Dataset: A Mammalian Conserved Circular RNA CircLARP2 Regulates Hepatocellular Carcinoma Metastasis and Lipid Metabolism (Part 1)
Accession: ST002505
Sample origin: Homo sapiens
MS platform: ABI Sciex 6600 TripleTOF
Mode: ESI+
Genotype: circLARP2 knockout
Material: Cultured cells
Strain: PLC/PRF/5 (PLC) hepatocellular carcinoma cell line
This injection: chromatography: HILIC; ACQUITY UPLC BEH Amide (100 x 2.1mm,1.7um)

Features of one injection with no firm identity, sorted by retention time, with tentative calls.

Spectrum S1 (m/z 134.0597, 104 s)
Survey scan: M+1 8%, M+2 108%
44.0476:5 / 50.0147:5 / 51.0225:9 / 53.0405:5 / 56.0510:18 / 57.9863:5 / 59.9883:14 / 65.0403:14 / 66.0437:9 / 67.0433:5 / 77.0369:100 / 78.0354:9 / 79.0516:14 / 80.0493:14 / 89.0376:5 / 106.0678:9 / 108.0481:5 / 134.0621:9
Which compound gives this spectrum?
Composition C8H8NO+; not identified further. A better scan would help confirm this. Much of the strong signal is not assigned to this ion.

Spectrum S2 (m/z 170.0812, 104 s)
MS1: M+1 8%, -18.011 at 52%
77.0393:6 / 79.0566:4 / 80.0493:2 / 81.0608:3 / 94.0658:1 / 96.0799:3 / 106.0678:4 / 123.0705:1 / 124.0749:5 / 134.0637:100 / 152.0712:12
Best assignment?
Composition C8H12NO3+; not identified further. Another ion of the same compound would help confirm this.

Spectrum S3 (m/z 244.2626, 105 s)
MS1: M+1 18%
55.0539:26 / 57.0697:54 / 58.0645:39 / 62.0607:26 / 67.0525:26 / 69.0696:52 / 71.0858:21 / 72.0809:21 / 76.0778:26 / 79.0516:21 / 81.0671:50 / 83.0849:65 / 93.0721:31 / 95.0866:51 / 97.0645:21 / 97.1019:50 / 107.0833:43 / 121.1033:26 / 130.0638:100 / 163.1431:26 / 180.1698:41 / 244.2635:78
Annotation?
Ion formula probably C15H34NO+. The call may need more than this one scan.

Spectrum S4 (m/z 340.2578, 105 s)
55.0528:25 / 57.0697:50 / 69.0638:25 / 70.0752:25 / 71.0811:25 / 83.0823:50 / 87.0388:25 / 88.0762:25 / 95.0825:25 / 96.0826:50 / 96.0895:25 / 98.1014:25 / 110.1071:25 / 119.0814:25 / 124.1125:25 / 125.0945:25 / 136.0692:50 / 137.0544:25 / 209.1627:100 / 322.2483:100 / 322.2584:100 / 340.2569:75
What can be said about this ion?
Neutral losses: H2O to 322.2483. Fragments with one fitting formula: 124.1125 C8H14N+, 88.0762 C4H10NO+, 57.0697 C4H9+, 55.0528 C4H7+. The spectrum may be mixed.

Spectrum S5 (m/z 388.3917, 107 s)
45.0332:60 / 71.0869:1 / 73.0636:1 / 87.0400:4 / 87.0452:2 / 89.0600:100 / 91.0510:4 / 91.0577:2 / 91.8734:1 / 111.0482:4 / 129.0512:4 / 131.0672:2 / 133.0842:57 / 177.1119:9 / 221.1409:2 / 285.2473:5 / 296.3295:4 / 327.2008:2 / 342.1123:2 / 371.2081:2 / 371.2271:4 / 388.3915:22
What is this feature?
Ion formula probably C27H50N+. Much of the strong signal is not assigned to this ion. The spectrum may be mixed.

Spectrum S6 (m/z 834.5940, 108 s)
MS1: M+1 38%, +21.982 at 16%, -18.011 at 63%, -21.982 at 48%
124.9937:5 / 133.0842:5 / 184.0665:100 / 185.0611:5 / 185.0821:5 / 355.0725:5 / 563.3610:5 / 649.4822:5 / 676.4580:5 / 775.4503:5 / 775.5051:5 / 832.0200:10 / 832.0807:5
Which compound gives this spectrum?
Ion formula probably C48H85NO8P+. A better scan would help confirm this.

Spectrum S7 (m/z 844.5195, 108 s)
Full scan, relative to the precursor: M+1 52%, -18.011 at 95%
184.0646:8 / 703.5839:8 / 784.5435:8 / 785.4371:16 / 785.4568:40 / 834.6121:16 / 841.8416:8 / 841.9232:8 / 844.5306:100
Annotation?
Tentatively the lipid PC 38:6 (C46H80NO8P, [M+K]+). Another ion of the same compound would help confirm this.
Fragment ions: m/z 844.5306 C46H80KNO8P+ precursor; m/z 785.4568 C43H71KO8P+

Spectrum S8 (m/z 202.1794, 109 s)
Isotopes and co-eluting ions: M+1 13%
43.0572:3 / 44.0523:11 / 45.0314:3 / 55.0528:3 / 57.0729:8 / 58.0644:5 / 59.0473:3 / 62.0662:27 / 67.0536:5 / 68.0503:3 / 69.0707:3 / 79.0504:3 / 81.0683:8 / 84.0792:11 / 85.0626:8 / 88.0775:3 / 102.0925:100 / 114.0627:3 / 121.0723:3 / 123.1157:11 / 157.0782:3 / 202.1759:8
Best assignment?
Tentatively 4-Hydroxy-1-(2-hydroxyethyl)-2,2,6,6-tetramethylpiperidine, CC1(C)CC(O)CC(C)(C)N1CCO (C11H23NO2, [M+H]+).
Ranked candidates for C11H23NO2 [M+H]+: 4-Hydroxy-1-(2-hydroxyethyl)-2,2,6,6-tetramethylpiperidine, CC1(C)CC(O)CC(C)(C)N1CCO, p=0.69; 1-(2-hydroxyethyl)-2,2,5,5-tetramethylpiperidin-4-ol, CC1(C)CN(CCO)C(C)(C)CC1O, p=0.06; 1-(2-hydroxyethyl)-2,2,5,6-tetramethylpiperidin-4-ol, CC1C(O)CC(C)(C)N(CCO)C1C, p=0.05; none of these, p=0.20
Fragment ions: m/z 123.1157 C9H15+; m/z 102.0925 C5H12NO+; m/z 84.0792 C5H10N+; m/z 81.0683 C6H9+; m/z 67.0536 C5H7+; m/z 58.0644 C3H8N+
